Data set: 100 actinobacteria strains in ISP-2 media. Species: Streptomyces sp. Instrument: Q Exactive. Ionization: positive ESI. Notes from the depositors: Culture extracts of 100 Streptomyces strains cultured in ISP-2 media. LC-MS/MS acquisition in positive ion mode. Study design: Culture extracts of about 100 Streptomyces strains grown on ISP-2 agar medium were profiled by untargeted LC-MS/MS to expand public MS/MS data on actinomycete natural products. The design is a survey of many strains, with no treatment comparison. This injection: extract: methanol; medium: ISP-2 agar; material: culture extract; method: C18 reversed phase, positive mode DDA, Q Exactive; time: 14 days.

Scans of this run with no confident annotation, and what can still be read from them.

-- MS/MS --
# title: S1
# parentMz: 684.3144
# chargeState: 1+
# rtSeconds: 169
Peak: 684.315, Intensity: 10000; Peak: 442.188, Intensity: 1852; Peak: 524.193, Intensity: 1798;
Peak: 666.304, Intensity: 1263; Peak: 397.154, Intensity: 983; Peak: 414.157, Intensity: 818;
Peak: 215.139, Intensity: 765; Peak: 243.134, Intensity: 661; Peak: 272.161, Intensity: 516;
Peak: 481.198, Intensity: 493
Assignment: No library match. No formula scored well. Losses from the precursor: H2O to 666.304.

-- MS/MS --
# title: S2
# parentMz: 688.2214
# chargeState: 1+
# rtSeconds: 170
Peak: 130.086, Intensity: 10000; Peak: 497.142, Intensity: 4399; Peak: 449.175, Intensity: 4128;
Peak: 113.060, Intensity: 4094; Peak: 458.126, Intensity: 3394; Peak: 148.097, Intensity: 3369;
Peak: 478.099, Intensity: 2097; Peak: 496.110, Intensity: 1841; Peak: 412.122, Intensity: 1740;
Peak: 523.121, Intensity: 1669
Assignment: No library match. No formula scored well. By mass alone: 148.097 C6H14NO3+, 130.086 C6H12NO2+, 113.060 C6H9O2+.

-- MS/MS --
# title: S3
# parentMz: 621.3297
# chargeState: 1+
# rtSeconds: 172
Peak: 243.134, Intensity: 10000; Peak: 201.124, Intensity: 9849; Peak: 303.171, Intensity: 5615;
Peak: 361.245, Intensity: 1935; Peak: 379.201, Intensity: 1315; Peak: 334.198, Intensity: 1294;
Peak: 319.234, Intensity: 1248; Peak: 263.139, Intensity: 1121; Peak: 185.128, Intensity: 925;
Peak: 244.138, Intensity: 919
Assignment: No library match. No formula scored well.

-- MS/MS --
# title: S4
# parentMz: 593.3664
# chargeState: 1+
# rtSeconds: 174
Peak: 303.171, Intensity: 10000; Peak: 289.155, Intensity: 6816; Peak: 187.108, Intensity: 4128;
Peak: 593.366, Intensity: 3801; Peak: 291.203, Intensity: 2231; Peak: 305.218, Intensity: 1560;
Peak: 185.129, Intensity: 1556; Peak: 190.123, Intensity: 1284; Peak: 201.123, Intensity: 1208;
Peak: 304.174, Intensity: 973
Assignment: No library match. No formula scored well.

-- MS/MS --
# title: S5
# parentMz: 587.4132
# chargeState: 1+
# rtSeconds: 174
Peak: 269.186, Intensity: 10000 C14H25N2O3+; Peak: 587.413, Intensity: 4993 precursor; Peak: 201.123, Intensity: 4258;
Peak: 319.234, Intensity: 3108 C14H31N4O4+; Peak: 385.245, Intensity: 2603 C18H33N4O5+; Peak: 185.129, Intensity: 1631 C9H17N2O2+;
Peak: 187.108, Intensity: 1466 C8H15N2O3+; Peak: 387.224, Intensity: 1190 C17H31N4O6+; Peak: 401.240, Intensity: 928 C18H33N4O6+;
Peak: 270.190, Intensity: 832
Assignment: C28H55N6O7+; most likely C28H54N6O7 as [M+H]+. No structure assigned. Likely class: Fatty Acyls.

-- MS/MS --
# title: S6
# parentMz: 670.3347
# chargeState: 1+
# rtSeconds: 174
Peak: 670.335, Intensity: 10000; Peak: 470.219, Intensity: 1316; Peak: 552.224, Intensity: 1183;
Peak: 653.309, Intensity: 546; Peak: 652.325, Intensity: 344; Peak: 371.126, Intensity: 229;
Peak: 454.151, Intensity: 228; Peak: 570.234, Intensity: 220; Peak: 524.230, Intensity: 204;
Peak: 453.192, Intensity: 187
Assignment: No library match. No formula scored well. Losses from the precursor: NH3 to 653.309, H2O to 652.325.

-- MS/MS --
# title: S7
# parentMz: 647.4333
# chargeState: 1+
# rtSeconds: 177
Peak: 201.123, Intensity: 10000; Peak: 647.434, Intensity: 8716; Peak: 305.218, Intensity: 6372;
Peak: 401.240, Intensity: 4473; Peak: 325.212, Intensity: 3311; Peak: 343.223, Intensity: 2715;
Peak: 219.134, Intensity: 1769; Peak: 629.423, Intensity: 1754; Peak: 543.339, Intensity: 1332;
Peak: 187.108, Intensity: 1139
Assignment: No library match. No formula scored well. Losses from the precursor: H2O to 629.423.

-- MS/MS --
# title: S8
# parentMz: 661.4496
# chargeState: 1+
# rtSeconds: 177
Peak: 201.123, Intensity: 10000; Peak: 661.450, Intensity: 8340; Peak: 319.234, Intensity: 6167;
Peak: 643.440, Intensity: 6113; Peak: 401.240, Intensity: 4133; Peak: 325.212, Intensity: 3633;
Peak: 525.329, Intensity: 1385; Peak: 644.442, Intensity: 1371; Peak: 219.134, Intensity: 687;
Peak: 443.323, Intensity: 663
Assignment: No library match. No formula scored well. Losses from the precursor: H2O to 643.440.
